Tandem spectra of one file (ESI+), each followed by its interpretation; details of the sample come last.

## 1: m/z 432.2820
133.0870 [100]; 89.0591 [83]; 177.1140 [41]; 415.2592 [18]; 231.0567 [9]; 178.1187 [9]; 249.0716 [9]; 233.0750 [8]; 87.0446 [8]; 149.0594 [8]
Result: Likely Nonaethylene glycol, OCCOCCOCCOCCOCCOCCOCCOCCOCCO (C18H38O10, [M+NH4]+). tR 181 s.
Candidates for C18H38O10 [M+NH4]+, with the chance of each: Nonaethylene glycol, OCCOCCOCCOCCOCCOCCOCCOCCOCCO 0.86; other 0.14
Fragment ions: m/z 87.0446 C4H7O2+; m/z 89.0591 C4H9O2+; m/z 133.0870 C6H13O3+; m/z 149.0594 C9H9O2+; m/z 177.1140 C8H17O4+

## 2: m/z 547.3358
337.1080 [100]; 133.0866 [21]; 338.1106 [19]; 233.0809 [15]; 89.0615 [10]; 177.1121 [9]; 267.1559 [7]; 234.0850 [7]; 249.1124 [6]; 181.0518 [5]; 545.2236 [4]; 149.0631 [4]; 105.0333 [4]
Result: The ion is C24H51O13+. Some main peaks are unassigned, so the spectrum may be mixed. tR 201 s.

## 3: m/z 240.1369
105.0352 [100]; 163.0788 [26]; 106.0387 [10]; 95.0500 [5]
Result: Tentative formulas, best first: C8H22N3O3S+ 0.27. tR 272 s.

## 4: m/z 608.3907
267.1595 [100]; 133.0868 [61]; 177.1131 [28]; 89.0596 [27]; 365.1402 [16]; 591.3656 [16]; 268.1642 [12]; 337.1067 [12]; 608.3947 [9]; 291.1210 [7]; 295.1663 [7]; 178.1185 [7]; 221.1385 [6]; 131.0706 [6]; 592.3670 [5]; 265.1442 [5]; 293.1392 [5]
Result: Likely HO-PEG13-OH, OCCOCCOCCOCCOCCOCCOCCOCCOCCOCCOCCOCCOCCO (C26H54O14, [M+NH4]+). A better scan would help confirm this. tR 206 s.
Candidates for C26H54O14 [M+NH4]+, with the chance of each: HO-PEG13-OH, OCCOCCOCCOCCOCCOCCOCCOCCOCCOCCOCCOCCOCCO 0.84; other 0.16
Fragment ions: m/z 89.0596 C4H9O2+; m/z 131.0706 C6H11O3+; m/z 133.0868 C6H13O3+; m/z 177.1131 C8H17O4+; m/z 221.1385 C10H21O5+; m/z 265.1442 C15H21O4+; m/z 267.1595 C15H23O4+; m/z 291.1210 C16H19O5+; m/z 293.1392 C16H21O5+; m/z 295.1663 C20H23O2+; m/z 591.3656 C26H55O14+

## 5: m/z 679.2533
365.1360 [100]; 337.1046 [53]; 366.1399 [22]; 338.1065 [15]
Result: Tentative formulas, best first: C40H39O10+ 0.15. tR 72 s.

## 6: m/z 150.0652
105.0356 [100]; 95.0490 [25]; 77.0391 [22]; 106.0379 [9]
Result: Best ion formula, uncertain: C7H8N3O+. A better scan would help confirm this. Some main peaks are unassigned, so the spectrum may be mixed. tR 225 s.

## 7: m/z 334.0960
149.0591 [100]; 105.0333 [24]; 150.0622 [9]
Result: Tentative formulas, best first: C15H17N3O4P+ 0.09. tR 132 s.

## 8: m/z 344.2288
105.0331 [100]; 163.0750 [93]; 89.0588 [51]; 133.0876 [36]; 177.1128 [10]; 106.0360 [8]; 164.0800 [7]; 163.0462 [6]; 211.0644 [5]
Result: Likely heptaethylene glycol, OCCOCCOCCOCCOCCOCCOCCO (C14H30O8, [M+NH4]+). Class: Organooxygen compounds. tR 158 s.
Candidates for C14H30O8 [M+NH4]+, with the chance of each: heptaethylene glycol, OCCOCCOCCOCCOCCOCCOCCO 0.88; other 0.12
Fragment ions: m/z 89.0588 C4H9O2+; m/z 105.0331 C7H5O+; m/z 133.0876 C6H13O3+; m/z 163.0750 C10H11O2+; m/z 177.1128 C8H17O4+

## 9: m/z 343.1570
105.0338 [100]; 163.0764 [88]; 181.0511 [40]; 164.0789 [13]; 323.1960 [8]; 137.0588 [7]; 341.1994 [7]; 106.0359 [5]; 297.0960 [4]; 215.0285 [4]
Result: Tentatively Di(propylene glycol) dibenzoate, CC(COCC(C)OC(=O)c1ccccc1)OC(=O)c1ccccc1 (C20H22O5, [M+H]+). tR 191 s.
Candidates for C20H22O5 [M+H]+, with the chance of each: Di(propylene glycol) dibenzoate, CC(COCC(C)OC(=O)c1ccccc1)OC(=O)c1ccccc1 0.59; 2-(2-benzoyloxypropoxy)propyl benzoate, CC(COC(=O)c1ccccc1)OCC(C)OC(=O)c1ccccc1 0.11; 3-(3-benzoyloxypropoxy)propyl benzoate, O=C(OCCCOCCCOC(=O)c1ccccc1)c1ccccc1 0.10; 2-(1-benzoyloxypropan-2-yloxy)propyl benzoate, CC(COC(=O)c1ccccc1)OC(C)COC(=O)c1ccccc1 0.09; other 0.11
Fragment ions: m/z 105.0338 C7H5O+; m/z 137.0588 C8H9O2+; m/z 163.0764 C10H11O2+; m/z 181.0511 C9H9O4+

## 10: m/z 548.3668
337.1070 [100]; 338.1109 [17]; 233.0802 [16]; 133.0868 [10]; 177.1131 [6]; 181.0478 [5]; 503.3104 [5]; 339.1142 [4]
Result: The ion is C24H54NO12+. A better scan would help confirm this. Some main peaks are unassigned, so the spectrum may be mixed. tR 195 s.

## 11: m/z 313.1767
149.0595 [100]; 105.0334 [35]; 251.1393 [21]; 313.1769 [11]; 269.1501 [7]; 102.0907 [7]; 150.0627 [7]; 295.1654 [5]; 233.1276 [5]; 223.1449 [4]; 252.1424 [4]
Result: Tentative formulas, best first: C15H25N2O5+ 0.62. The first would be C15H24N2O5 as [M+H]+. Under C15H25N2O5+: main product ions: 295.1654 C15H23N2O4+, 269.1501 C13H21N2O4+, 251.1393 C13H19N2O3+, 233.1276 C13H17N2O2+, 223.1449 C12H19N2O2+, 149.0595 C9H9O2+, 105.0334 C7H5O+, 102.0907 C5H12NO+. tR 143 s.

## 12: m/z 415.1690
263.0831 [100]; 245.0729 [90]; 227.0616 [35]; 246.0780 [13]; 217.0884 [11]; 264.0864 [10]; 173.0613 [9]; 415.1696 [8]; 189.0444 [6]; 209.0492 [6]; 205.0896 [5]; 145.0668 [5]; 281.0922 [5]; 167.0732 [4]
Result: Tentative formulas, best first: C22H27N2O4S+ 0.49. tR 213 s.

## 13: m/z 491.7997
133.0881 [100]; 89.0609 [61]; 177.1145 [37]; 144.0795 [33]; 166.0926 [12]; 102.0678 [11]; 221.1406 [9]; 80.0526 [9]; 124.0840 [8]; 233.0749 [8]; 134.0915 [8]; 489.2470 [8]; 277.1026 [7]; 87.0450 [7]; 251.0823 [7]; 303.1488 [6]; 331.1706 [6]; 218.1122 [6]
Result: Small ions: 89.0609 C4H9O2+, 87.0450 C4H7O2+. tR 234 s.

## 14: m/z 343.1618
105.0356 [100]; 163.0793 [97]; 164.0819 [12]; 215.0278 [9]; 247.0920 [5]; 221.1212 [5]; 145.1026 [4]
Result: Best ion formula, uncertain: C20H24ClN2O+. A better scan would help confirm this. Some main peaks are unassigned, so the spectrum may be mixed. tR 291 s.

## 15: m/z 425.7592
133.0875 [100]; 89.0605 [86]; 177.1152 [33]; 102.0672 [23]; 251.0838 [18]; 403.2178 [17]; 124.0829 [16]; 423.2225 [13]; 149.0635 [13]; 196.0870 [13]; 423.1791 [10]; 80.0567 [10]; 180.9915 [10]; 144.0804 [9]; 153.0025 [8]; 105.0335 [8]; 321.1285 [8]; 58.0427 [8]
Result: Small ions: 89.0605 C4H9O2+. tR 226 s.

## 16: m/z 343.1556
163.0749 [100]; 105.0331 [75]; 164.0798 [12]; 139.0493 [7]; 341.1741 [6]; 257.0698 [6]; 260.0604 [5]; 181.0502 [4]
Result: Tentatively Di(propylene glycol) dibenzoate, CC(COCC(C)OC(=O)c1ccccc1)OC(=O)c1ccccc1 (C20H22O5, [M+H]+). tR 165 s.
Candidates for C20H22O5 [M+H]+, with the chance of each: Di(propylene glycol) dibenzoate, CC(COCC(C)OC(=O)c1ccccc1)OC(=O)c1ccccc1 0.60; 2-(2-benzoyloxypropoxy)propyl benzoate, CC(COC(=O)c1ccccc1)OCC(C)OC(=O)c1ccccc1 0.11; 3-(3-benzoyloxypropoxy)propyl benzoate, O=C(OCCCOCCCOC(=O)c1ccccc1)c1ccccc1 0.10; 2-(1-benzoyloxypropan-2-yloxy)propyl benzoate, CC(COC(=O)c1ccccc1)OC(C)COC(=O)c1ccccc1 0.09; other 0.10
Fragment ions: m/z 105.0331 C7H5O+; m/z 163.0749 C10H11O2+; m/z 181.0502 C9H9O4+

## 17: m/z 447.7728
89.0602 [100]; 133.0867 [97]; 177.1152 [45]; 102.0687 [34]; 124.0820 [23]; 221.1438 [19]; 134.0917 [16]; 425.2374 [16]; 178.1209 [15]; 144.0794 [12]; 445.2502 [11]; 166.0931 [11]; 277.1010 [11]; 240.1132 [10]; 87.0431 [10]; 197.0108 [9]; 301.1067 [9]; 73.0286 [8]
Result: Small ions: 89.0602 C4H9O2+, 87.0431 C4H7O2+, 73.0286 C3H5O2+. tR 229 s.

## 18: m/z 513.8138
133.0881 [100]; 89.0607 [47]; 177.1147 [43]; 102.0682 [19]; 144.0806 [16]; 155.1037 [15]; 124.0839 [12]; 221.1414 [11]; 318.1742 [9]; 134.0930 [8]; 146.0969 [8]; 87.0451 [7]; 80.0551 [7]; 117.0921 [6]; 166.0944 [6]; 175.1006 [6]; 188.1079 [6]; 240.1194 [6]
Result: Small ions: 89.0607 C4H9O2+, 87.0451 C4H7O2+. tR 237 s.

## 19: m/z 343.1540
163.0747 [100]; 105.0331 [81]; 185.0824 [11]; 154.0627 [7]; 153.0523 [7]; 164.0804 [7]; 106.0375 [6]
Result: Tentatively Di(propylene glycol) dibenzoate, CC(COCC(C)OC(=O)c1ccccc1)OC(=O)c1ccccc1 (C20H22O5, [M+H]+). tR 135 s.
Candidates for C20H22O5 [M+H]+, with the chance of each: Di(propylene glycol) dibenzoate, CC(COCC(C)OC(=O)c1ccccc1)OC(=O)c1ccccc1 0.60; 2-(2-benzoyloxypropoxy)propyl benzoate, CC(COC(=O)c1ccccc1)OCC(C)OC(=O)c1ccccc1 0.11; 3-(3-benzoyloxypropoxy)propyl benzoate, O=C(OCCCOCCCOC(=O)c1ccccc1)c1ccccc1 0.10; 2-(1-benzoyloxypropan-2-yloxy)propyl benzoate, CC(COC(=O)c1ccccc1)OC(C)COC(=O)c1ccccc1 0.09; other 0.10
Fragment ions: m/z 105.0331 C7H5O+; m/z 163.0747 C10H11O2+; m/z 185.0824 C9H13O4+

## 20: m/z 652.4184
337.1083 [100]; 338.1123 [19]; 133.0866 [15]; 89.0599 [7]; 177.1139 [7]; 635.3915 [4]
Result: Best ion formula, uncertain: C28H62NO15+. tR 209 s.

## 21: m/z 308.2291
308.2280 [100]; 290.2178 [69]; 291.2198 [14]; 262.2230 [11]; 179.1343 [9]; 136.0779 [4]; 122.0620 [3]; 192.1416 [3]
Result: Neutral losses: H2O to 290.2178, CH2O2 to 262.2230. tR 253 s.

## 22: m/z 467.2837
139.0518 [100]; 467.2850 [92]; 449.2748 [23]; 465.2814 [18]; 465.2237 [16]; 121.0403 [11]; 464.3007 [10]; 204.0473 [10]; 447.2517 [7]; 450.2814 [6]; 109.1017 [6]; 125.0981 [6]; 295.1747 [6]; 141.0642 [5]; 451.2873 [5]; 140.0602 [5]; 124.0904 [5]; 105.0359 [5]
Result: Neutral losses: H2O to 449.2748. Small ions: 109.1017 C8H13+. tR 258 s.

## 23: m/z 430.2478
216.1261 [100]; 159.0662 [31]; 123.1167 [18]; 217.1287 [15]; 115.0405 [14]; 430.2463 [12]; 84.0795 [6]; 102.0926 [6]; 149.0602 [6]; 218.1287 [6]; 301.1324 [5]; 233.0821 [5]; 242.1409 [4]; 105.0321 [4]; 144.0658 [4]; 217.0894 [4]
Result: The ion is C21H36NO8+. Some main peaks are unassigned, so the spectrum may be mixed. tR 208 s.

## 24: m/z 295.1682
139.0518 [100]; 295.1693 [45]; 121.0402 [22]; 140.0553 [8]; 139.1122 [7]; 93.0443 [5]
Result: Ion C15H23N2O4+, likely [M+H]+ of C15H22N2O4; structure open. A better scan would help confirm this. tR 211 s.
Fragment ions: m/z 93.0443 C5H5N2+; m/z 121.0402 C6H5N2O+; m/z 139.0518 C6H7N2O2+; m/z 139.1122 C9H15O+

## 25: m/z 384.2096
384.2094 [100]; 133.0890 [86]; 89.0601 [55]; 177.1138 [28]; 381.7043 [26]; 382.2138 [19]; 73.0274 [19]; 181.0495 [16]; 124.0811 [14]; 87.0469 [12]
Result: Small ions: 89.0601 C4H9O2+, 73.0274 C3H5O2+. tR 219 s.

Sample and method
Sample origin: Homo sapiens
MS platform: maXis
Preparation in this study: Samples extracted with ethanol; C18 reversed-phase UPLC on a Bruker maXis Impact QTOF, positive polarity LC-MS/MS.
Run details: method: C18 RP-UPLC maXis Impact positive mode; clinical group: healthy late preterm infant; material: skin swab
